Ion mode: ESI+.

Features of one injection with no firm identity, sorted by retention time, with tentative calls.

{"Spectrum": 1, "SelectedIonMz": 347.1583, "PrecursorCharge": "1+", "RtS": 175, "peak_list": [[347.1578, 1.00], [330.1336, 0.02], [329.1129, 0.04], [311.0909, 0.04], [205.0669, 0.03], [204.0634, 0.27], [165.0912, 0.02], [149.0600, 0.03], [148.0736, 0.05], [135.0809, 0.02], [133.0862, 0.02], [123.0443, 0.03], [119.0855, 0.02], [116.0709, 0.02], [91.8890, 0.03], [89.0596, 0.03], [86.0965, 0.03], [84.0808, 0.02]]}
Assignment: Ion formula probably C16H24N2NaO5+. This ion alone may not settle the call.
Peaks: 347.1578 C16H24N2NaO5+ precursor; 204.0634 C9H11NNaO3+; 165.0912 C10H13O2+; 149.0600 C9H9O2+; 148.0736 C7H11NNaO+; 135.0809 C9H11O+; 133.0862 C6H13O3+; 123.0443 C7H7O2+; 119.0855 C9H11+; 116.0709 C5H10NO2+; 89.0596 C4H9O2+; 86.0965 C5H12N+; 84.0808 C5H10N+

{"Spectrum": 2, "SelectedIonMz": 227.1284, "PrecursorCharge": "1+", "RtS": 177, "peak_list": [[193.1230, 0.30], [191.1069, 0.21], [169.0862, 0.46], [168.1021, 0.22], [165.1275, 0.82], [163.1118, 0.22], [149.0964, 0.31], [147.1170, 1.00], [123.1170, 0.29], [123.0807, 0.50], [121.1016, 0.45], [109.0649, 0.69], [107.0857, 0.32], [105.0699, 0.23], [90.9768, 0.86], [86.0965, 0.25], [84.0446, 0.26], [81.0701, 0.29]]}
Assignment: Mass differences fit 2 H2O to 191.1069, CH2O2 + H2O to 163.1118, C6H10O4 to 81.0701. Small ions: 169.0862 C9H13O3+, 165.1275 C11H17O+, 163.1118 C11H15O+, 149.0964 C10H13O+, 147.1170 C11H15+, 123.1170 C9H15+, 123.0807 C8H11O+, 121.1016 C9H13+, 109.0649 C7H9O+, 107.0857 C8H11+, 105.0699 C8H9+, 86.0965 C5H12N+, 81.0701 C6H9+.

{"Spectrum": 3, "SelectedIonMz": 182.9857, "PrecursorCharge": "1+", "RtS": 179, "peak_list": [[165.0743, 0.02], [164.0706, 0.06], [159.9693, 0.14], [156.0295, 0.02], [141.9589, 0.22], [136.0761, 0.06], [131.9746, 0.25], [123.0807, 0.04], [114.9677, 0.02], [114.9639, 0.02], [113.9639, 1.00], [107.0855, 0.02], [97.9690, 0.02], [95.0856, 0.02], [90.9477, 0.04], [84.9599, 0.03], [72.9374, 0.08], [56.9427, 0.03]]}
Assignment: Reads as inorganic or metal-containing ion.

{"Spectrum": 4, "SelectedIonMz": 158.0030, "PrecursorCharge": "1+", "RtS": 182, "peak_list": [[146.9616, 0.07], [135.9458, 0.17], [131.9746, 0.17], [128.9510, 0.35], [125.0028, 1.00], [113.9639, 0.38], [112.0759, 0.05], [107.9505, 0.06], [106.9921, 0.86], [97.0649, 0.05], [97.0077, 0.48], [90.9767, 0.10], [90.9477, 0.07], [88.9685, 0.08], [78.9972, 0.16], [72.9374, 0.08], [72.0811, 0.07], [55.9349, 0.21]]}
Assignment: Not annotated.

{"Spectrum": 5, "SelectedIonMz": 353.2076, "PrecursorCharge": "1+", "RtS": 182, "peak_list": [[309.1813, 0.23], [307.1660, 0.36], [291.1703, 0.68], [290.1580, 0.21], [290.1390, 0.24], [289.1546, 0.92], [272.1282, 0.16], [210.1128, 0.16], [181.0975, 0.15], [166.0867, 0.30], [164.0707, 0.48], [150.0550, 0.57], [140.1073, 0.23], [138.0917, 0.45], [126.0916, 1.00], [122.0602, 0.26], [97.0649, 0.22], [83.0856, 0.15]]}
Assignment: Ion formula probably C18H29N2O5+. This ion alone may not settle the call.
Peaks: 309.1813 C16H25N2O4+ (C2H4O lost); 307.1660 C16H23N2O4+ (C2H6O lost); 291.1703 C16H23N2O3+ (C2H6O2 lost); 290.1390 C16H20NO4+ (C2H9NO lost); 289.1546 C16H21N2O3+ (C2H8O2 lost); 272.1282 C16H18NO3+ (C2H11NO2 lost); 210.1128 C11H16NO3+; 181.0975 C9H13N2O2+; 166.0867 C9H12NO2+; 164.0707 C9H10NO2+; 150.0550 C8H8NO2+; 140.1073 C8H14NO+; 138.0917 C8H12NO+; 126.0916 C7H12NO+; 122.0602 C7H8NO+; 97.0649 C6H9O+; 83.0856 C6H11+

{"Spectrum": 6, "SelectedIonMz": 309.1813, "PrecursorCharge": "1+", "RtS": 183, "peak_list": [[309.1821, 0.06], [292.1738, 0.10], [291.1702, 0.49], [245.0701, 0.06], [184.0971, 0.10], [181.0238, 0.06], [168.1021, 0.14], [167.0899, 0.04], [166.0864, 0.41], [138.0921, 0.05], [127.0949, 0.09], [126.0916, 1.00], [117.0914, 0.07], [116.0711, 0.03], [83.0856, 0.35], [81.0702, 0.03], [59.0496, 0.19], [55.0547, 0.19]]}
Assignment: Ion formula probably C16H25N2O4+. This scan alone may not settle the call.
Peaks: 309.1821 C16H25N2O4+ precursor; 291.1702 C16H23N2O3+ (H2O lost); 184.0971 C9H14NO3+; 181.0238 C7H5N2O4+; 168.1021 C9H14NO2+; 166.0864 C9H12NO2+; 138.0921 C8H12NO+; 126.0916 C7H12NO+; 117.0914 C6H13O2+; 83.0856 C6H11+; 59.0496 C3H7O+; 55.0547 C4H7+

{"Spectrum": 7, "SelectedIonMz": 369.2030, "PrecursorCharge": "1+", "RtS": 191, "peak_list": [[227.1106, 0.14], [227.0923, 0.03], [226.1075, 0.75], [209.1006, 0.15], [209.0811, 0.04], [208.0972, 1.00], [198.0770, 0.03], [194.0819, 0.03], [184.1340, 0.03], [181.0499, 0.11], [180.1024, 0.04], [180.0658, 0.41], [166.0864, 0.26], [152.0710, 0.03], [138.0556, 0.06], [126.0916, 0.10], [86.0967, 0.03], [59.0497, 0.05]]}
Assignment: Small ions: 138.0556 C7H8NO2+, 126.0916 C7H12NO+, 59.0497 C3H7O+.

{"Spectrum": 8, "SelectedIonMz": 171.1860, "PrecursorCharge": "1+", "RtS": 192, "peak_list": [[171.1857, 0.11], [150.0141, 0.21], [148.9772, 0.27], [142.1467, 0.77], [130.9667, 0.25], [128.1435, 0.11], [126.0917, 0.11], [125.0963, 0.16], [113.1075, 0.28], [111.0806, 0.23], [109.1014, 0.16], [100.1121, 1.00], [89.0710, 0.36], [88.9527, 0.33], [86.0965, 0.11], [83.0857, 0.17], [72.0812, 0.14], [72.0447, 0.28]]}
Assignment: Ion C10H23N2+, likely [M+H]+ of C10H22N2; structure open.
Peaks: 171.1857 C10H23N2+ precursor; 128.1435 C8H18N+ (C2H5N lost); 113.1075 C6H13N2+ (C4H10 lost); 100.1121 C6H14N+ (C4H9N lost); 86.0965 C5H12N+ (C5H11N lost); 83.0857 C6H11+ (C4H12N2 lost); 72.0812 C4H10N+ (C6H13N lost)

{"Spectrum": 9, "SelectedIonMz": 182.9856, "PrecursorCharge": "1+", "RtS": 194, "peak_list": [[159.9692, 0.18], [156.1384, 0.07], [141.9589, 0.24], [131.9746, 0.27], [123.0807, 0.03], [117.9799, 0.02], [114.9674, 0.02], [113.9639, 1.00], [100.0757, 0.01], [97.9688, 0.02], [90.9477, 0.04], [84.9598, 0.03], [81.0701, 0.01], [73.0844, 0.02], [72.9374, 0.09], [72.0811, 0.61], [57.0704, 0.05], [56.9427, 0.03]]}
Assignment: Likely iron adduct ion: FeC5H7N2O2+.

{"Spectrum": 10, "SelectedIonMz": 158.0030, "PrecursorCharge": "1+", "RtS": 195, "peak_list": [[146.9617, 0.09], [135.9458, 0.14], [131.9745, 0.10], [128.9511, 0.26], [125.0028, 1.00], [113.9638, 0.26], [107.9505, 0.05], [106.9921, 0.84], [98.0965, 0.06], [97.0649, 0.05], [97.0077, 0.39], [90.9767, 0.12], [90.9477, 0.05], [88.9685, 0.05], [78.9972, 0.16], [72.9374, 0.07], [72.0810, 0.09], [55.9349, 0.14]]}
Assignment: No confident match or formula.

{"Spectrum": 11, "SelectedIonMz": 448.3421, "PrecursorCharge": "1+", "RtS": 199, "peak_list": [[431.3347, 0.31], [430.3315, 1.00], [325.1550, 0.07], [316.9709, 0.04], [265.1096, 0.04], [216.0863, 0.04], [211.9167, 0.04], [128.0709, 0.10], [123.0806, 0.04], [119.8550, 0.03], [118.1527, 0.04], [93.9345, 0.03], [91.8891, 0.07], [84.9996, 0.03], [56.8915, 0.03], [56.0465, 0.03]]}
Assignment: Ion formula C27H46NO4+; adduct and structure open. This scan alone may not settle the call.
Peaks: 430.3315 C27H44NO3+ (H2O lost); 128.0709 C6H10NO2+

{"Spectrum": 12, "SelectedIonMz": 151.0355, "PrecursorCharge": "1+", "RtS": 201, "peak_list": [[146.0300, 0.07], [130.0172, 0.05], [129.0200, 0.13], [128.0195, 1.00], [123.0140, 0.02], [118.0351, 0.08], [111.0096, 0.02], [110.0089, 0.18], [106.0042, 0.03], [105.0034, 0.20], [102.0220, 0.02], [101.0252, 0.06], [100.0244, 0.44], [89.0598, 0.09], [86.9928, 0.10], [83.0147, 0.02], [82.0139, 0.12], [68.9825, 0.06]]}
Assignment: Likely magnesium adduct ion: MgC5H7N2O2+.

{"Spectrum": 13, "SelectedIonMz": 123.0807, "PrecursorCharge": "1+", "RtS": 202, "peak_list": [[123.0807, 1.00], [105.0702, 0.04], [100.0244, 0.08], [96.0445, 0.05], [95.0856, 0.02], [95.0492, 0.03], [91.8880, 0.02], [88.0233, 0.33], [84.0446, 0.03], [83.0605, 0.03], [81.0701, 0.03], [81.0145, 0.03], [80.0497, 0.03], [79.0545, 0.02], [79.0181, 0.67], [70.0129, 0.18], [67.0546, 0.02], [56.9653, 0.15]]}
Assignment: Ion C8H11O+, likely [M+H]+ of C8H10O; structure open.

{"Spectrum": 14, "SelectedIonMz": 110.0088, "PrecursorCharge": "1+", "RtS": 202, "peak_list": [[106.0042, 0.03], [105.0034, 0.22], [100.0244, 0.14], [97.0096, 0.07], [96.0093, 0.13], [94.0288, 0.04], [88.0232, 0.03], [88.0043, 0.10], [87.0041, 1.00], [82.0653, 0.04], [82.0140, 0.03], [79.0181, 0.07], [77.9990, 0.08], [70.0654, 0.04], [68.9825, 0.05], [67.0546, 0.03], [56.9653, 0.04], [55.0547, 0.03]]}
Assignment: Likely magnesium adduct ion: MgC3H4NO2+.

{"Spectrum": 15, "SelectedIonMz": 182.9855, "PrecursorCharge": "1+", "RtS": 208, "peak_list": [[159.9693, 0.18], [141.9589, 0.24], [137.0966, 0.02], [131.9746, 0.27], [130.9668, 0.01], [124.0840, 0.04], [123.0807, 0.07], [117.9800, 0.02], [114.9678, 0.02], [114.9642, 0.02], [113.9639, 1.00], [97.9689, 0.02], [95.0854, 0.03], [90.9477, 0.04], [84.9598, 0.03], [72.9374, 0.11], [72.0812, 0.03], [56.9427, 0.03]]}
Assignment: Reads as inorganic or metal-containing ion.
